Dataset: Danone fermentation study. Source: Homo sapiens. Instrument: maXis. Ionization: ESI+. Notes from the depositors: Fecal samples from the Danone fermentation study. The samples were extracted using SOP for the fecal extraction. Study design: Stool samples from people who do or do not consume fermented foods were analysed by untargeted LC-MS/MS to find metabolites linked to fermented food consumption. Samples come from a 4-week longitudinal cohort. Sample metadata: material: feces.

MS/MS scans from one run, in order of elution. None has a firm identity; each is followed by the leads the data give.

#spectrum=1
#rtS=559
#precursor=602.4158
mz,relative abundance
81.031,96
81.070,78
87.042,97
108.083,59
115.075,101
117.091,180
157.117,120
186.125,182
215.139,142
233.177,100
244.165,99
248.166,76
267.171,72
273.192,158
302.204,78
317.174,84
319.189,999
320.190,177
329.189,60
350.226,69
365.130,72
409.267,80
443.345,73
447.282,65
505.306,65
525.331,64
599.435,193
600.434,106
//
Fragments with one fitting formula: 117.091 C6H13O2+, 115.075 C6H11O2+. Tentative formulas, best first: C34H56N3O6+ 0.08.

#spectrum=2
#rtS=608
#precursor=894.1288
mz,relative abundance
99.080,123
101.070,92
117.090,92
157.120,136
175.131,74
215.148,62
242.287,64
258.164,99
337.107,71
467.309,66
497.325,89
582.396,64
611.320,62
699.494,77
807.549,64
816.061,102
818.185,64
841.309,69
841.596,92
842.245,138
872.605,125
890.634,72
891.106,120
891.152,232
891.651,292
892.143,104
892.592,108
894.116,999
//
Fragments with one fitting formula: 101.070 C4H9N2O+, 99.080 C6H11O+.

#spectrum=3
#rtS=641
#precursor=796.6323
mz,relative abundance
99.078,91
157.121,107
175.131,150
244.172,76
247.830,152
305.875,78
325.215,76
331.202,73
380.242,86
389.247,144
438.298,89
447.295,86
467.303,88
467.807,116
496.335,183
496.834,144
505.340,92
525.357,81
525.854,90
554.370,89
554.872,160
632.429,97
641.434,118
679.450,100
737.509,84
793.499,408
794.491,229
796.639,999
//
Fragments with one fitting formula: 157.121 C9H17O2+.

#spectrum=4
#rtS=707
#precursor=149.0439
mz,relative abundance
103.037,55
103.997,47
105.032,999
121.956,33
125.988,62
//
Best ion formula, uncertain: C5H9O5+.
